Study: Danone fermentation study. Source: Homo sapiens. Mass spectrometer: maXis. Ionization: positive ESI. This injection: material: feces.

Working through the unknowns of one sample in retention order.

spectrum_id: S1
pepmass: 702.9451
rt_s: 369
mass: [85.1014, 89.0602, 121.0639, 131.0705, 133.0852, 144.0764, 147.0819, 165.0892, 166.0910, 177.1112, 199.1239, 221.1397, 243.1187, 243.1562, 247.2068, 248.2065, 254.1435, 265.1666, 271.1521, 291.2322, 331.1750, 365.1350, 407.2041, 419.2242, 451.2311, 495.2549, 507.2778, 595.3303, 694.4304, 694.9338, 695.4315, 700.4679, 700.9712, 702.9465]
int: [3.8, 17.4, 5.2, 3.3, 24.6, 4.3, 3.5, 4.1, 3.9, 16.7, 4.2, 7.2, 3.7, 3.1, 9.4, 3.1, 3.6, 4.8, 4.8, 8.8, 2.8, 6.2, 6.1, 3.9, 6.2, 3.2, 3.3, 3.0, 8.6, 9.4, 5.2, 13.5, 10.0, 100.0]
Small ions: 144.0764 C5H10N3O2+, 131.0705 C6H11O3+, 89.0602 C4H9O2+, 85.1014 C6H13+.

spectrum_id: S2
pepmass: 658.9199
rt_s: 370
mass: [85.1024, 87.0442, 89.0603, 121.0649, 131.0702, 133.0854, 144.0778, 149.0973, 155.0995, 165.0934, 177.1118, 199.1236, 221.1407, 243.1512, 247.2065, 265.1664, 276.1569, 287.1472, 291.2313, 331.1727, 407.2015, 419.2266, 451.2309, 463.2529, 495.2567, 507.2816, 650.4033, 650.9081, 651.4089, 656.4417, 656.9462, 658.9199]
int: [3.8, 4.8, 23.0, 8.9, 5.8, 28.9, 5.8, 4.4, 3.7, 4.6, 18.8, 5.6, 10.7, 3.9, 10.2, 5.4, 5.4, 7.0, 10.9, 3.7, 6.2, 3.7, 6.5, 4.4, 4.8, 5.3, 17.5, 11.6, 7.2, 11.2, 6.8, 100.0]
Small ions: 131.0702 C6H11O3+, 121.0649 C8H9O+, 89.0603 C4H9O2+, 87.0442 C4H7O2+.

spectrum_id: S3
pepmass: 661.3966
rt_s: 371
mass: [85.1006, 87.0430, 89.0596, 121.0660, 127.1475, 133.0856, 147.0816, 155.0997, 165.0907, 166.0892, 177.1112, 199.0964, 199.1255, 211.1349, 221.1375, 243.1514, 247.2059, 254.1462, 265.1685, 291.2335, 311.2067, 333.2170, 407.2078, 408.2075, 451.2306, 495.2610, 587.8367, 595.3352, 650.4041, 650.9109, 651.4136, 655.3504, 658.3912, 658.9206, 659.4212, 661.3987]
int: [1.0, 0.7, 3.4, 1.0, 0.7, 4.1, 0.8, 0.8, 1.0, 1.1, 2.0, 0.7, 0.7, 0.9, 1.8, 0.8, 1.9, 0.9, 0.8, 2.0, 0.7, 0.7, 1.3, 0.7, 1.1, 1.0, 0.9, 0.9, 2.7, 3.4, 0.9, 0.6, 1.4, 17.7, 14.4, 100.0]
Tentative composition C30H61O15+.

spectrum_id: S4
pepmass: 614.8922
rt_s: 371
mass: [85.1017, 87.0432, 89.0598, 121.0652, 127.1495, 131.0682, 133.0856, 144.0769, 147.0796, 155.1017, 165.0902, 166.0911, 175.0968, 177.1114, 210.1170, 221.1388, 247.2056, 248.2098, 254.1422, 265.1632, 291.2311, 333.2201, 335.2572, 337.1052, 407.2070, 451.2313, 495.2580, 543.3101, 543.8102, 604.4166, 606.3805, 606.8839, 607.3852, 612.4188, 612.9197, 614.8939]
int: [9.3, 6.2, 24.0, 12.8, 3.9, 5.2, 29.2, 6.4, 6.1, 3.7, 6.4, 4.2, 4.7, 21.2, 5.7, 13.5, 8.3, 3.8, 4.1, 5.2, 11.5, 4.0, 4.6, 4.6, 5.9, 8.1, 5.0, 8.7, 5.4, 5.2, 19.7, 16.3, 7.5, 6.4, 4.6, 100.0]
Small ions: 121.0652 C8H9O+, 89.0598 C4H9O2+, 87.0432 C4H7O2+, 85.1017 C6H13+.

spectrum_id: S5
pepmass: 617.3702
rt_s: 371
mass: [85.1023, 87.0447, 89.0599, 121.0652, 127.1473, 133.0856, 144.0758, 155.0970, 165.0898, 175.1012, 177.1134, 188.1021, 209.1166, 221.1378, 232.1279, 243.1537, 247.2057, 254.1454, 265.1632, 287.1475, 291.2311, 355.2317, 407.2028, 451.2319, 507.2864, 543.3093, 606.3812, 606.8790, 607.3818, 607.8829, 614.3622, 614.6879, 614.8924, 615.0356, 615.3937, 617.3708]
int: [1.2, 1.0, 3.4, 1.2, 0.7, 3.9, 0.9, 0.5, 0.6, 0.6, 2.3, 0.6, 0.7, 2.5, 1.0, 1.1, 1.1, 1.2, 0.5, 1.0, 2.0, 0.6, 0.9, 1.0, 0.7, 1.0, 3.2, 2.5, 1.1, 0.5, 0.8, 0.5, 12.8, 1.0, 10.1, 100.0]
Small ions: 144.0758 C5H10N3O2+, 127.1473 C9H19+, 121.0652 C8H9O+, 89.0599 C4H9O2+, 87.0447 C4H7O2+.

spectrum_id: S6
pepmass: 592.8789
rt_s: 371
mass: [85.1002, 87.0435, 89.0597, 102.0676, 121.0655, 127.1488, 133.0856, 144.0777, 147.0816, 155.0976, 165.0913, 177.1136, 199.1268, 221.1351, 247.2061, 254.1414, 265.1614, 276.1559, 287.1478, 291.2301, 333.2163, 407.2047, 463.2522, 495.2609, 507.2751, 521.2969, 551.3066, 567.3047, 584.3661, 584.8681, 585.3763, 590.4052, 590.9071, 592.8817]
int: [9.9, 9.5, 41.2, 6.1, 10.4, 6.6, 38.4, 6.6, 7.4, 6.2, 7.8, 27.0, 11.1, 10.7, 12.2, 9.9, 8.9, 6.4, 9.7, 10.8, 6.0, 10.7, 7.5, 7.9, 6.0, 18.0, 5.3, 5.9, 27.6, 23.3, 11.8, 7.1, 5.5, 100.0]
Small ions: 127.1488 C9H19+, 121.0655 C8H9O+, 89.0597 C4H9O2+, 87.0435 C4H7O2+, 85.1002 C6H13+.

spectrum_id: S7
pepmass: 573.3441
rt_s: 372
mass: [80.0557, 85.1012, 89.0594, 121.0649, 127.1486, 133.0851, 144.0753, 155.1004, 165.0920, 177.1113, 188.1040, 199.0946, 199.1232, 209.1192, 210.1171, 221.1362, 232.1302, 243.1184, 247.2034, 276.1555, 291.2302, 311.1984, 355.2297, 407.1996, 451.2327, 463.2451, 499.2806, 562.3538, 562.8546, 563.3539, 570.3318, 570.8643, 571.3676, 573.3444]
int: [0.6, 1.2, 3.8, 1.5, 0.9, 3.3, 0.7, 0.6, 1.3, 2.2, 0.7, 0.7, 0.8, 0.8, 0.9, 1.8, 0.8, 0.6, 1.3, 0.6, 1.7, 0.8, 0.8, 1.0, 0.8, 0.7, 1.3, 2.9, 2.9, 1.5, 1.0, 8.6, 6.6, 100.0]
Small ions: 127.1486 C9H19+, 121.0649 C8H9O+, 89.0594 C4H9O2+, 85.1012 C6H13+.

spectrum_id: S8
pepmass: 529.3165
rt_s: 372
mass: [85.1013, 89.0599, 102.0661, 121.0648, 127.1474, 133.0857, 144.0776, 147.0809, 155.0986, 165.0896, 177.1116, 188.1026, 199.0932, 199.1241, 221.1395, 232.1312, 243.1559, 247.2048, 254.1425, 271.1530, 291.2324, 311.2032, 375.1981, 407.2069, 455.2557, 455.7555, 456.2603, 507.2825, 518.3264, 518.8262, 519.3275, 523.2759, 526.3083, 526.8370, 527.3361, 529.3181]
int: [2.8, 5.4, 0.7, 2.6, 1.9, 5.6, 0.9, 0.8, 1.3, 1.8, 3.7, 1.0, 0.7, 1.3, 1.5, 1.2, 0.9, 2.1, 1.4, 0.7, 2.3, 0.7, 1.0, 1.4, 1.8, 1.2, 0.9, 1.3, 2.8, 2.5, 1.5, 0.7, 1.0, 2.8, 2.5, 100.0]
Tentative composition C31H45O7+. This scan alone may not settle the call.

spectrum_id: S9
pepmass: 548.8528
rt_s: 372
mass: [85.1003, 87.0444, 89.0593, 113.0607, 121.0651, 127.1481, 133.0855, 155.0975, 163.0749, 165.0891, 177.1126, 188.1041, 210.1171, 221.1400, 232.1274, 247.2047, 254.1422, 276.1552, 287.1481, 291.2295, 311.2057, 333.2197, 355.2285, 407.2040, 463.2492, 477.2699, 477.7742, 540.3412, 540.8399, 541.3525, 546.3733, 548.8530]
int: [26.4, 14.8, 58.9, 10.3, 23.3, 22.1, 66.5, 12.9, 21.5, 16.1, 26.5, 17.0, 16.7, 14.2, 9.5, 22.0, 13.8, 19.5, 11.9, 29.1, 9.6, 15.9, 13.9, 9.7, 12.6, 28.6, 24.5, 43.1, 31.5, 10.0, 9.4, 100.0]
Small ions: 127.1481 C9H19+, 121.0651 C8H9O+, 89.0593 C4H9O2+, 87.0444 C4H7O2+, 85.1003 C6H13+.

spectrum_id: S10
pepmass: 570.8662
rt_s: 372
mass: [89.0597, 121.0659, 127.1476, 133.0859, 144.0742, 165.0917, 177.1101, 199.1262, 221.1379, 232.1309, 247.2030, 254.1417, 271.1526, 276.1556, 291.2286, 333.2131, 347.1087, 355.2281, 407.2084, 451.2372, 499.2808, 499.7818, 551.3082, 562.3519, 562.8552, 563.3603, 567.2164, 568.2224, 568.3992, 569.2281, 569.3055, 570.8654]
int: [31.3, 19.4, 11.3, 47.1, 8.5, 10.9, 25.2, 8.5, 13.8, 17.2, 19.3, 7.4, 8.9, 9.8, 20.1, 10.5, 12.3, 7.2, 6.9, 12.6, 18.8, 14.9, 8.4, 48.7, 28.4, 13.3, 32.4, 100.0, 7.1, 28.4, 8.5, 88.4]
Small ions: 165.0917 C10H13O2+, 133.0859 C6H13O3+, 127.1476 C9H19+, 89.0597 C4H9O2+.

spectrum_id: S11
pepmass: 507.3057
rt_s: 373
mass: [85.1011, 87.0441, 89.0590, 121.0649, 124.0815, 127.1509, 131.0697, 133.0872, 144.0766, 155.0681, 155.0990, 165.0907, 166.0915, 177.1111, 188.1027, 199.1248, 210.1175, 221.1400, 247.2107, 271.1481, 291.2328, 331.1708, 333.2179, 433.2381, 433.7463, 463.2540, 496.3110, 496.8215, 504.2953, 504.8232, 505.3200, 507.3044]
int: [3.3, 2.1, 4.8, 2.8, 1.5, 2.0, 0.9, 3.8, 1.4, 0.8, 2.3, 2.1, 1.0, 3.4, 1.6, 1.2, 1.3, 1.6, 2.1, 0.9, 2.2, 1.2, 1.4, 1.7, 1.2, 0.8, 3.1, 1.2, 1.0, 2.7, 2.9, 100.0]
Small ions: 121.0649 C8H9O+, 89.0590 C4H9O2+, 87.0441 C4H7O2+, 85.1011 C6H13+.

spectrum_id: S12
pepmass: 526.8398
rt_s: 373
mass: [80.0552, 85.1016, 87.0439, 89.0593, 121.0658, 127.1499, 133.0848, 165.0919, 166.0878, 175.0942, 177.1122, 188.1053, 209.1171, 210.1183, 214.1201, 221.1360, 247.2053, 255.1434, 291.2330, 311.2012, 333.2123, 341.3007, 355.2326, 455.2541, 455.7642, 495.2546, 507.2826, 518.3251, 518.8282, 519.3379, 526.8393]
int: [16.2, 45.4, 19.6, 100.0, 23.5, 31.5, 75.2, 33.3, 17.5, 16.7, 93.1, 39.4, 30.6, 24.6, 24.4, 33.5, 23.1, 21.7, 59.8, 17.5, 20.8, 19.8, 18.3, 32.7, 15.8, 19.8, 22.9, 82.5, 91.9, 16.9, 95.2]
Small ions: 89.0593 C4H9O2+, 87.0439 C4H7O2+, 85.1016 C6H13+.

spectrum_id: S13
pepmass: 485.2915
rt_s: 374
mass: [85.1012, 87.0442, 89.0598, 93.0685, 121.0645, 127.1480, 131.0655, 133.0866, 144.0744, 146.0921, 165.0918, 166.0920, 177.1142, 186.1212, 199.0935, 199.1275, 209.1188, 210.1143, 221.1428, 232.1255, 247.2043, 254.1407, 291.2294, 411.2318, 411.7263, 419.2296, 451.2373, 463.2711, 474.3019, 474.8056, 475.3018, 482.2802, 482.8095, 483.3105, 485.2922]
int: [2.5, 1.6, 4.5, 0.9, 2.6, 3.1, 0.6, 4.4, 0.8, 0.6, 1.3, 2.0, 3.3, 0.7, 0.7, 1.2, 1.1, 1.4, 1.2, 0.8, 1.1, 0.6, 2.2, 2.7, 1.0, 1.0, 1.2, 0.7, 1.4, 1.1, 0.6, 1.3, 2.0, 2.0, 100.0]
Small ions: 165.0918 C10H13O2+, 133.0866 C6H13O3+, 127.1480 C9H19+, 89.0598 C4H9O2+, 87.0442 C4H7O2+, 85.1012 C6H13+.

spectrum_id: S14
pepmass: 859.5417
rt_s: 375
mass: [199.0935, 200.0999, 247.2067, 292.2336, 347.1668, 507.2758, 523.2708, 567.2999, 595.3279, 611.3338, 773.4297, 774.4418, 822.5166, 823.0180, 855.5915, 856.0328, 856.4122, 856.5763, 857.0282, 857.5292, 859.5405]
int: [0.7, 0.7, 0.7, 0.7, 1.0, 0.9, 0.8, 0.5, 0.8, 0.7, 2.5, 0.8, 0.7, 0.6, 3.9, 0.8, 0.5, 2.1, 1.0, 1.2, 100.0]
Tentative composition C43H80NaO15+. This scan alone may not settle the call.

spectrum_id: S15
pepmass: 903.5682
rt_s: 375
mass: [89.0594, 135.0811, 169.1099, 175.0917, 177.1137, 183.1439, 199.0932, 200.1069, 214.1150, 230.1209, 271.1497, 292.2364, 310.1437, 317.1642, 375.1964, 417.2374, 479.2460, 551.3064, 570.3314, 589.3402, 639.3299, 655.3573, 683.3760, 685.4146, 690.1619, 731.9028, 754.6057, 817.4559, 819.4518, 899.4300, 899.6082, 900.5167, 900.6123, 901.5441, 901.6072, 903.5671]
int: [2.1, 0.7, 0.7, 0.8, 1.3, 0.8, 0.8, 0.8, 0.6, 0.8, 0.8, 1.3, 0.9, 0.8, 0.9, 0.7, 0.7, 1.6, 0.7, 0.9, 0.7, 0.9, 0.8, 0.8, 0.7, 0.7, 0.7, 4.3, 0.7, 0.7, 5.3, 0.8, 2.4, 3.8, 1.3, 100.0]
Tentative composition C45H84NaO16+. This ion alone may not settle the call.
